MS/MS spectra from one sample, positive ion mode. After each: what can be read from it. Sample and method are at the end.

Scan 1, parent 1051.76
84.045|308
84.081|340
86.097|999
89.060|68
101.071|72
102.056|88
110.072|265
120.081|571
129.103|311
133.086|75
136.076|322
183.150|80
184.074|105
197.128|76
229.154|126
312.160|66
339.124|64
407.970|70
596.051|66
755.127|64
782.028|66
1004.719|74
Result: By mass alone: 136.076 C8H10NO+, 102.056 C4H8NO2+, 101.071 C4H9N2O+, 89.060 C4H9O2+, 86.097 C5H12N+, 84.081 C5H10N+, 84.045 C4H6NO+. Possible markers: 136.076 (tyrosine immonium), 84.081 (lysine or pipecolate immonium), 84.045 (glutamate or glutamine fragment). tR 674 s.

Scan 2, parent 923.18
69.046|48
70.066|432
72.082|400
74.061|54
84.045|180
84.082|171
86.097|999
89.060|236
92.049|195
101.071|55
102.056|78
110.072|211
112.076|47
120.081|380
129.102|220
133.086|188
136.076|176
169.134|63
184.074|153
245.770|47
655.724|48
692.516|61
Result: By mass alone: 169.134 C9H17N2O+, 136.076 C8H10NO+, 133.086 C6H13O3+, 110.072 C5H8N3+, 102.056 C4H8NO2+, 101.071 C4H9N2O+, 89.060 C4H9O2+, 86.097 C5H12N+, 84.082 C5H10N+, 84.045 C4H6NO+, 74.061 C3H8NO+, 72.082 C4H10N+, 70.066 C4H8N+. Possible markers: 136.076 (tyrosine immonium), 133.086 (polyethylene glycol unit), 110.072 (histidine immonium). tR 675 s.

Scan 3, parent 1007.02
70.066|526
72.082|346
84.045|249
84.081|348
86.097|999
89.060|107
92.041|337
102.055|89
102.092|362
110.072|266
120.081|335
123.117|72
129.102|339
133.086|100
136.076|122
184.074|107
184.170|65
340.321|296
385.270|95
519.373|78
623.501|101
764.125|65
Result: By mass alone: 133.086 C6H13O3+, 123.117 C9H15+, 110.072 C5H8N3+, 102.092 C5H12NO+, 102.055 C4H8NO2+, 89.060 C4H9O2+, 86.097 C5H12N+, 84.081 C5H10N+, 84.045 C4H6NO+, 72.082 C4H10N+, 70.066 C4H8N+. Possible markers: 110.072 (histidine immonium), 84.081 (lysine or pipecolate immonium), 84.045 (glutamate or glutamine fragment). tR 676 s.

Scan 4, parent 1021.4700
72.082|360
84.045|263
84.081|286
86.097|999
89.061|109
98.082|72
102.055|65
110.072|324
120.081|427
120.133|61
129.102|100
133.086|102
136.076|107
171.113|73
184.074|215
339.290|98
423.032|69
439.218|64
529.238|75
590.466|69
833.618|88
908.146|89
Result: By mass alone: 171.113 C8H15N2O2+, 136.076 C8H10NO+, 133.086 C6H13O3+, 102.055 C4H8NO2+, 89.061 C4H9O2+, 86.097 C5H12N+, 84.081 C5H10N+, 84.045 C4H6NO+, 72.082 C4H10N+. Possible markers: 84.081 (lysine or pipecolate immonium), 84.045 (glutamate or glutamine fragment). tR 676 s.

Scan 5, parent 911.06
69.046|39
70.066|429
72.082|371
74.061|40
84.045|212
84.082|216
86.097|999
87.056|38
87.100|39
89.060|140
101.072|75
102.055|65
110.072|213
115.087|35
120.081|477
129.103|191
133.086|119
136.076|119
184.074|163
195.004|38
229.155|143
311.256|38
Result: By mass alone: 136.076 C8H10NO+, 133.086 C6H13O3+, 102.055 C4H8NO2+, 101.072 C4H9N2O+, 89.060 C4H9O2+, 86.097 C5H12N+, 84.082 C5H10N+, 84.045 C4H6NO+, 72.082 C4H10N+, 70.066 C4H8N+. Possible markers: 84.082 (lysine or pipecolate immonium), 84.045 (glutamate or glutamine fragment), 70.066 (proline immonium). tR 677 s.

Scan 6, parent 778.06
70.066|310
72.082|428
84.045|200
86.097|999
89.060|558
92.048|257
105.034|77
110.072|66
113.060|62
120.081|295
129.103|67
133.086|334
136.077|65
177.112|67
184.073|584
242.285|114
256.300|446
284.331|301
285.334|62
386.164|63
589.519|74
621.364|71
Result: By mass alone: 136.077 C8H10NO+, 133.086 C6H13O3+, 113.060 C6H9O2+, 110.072 C5H8N3+, 89.060 C4H9O2+, 86.097 C5H12N+, 84.045 C4H6NO+, 72.082 C4H10N+, 70.066 C4H8N+. Possible markers: 133.086 (polyethylene glycol unit), 89.060 (polyethylene glycol unit), 84.045 (glutamate or glutamine fragment). tR 677 s.

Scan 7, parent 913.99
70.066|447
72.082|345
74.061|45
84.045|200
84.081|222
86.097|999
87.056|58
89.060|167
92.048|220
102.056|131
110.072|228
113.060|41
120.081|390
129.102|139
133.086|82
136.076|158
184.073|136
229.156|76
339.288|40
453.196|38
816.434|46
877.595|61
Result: By mass alone: 136.076 C8H10NO+, 102.056 C4H8NO2+, 89.060 C4H9O2+, 87.056 C3H7N2O+, 86.097 C5H12N+, 84.081 C5H10N+, 84.045 C4H6NO+, 72.082 C4H10N+, 70.066 C4H8N+. Possible markers: 136.076 (tyrosine immonium), 89.060 (polyethylene glycol unit), 84.081 (lysine or pipecolate immonium). tR 677 s.

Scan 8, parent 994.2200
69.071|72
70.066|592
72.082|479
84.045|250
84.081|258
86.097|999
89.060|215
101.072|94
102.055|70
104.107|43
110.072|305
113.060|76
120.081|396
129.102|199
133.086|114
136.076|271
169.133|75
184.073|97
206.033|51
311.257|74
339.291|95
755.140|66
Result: By mass alone: 133.086 C6H13O3+, 113.060 C6H9O2+, 110.072 C5H8N3+, 102.055 C4H8NO2+, 101.072 C4H9N2O+, 89.060 C4H9O2+, 86.097 C5H12N+, 84.081 C5H10N+, 84.045 C4H6NO+, 72.082 C4H10N+, 70.066 C4H8N+, 69.071 C5H9+. Possible markers: 110.072 (histidine immonium), 89.060 (polyethylene glycol unit), 84.081 (lysine or pipecolate immonium). tR 678 s.

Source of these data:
Species: Nostoc punctiforme
MS platform: Q Exactive
Preparation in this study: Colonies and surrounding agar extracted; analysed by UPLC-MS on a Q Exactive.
Run details: strain: ATCC 29133 (PCC 73102); genotype: pks2 knockout
Title: Nostoc punctiforme ATCC 29133
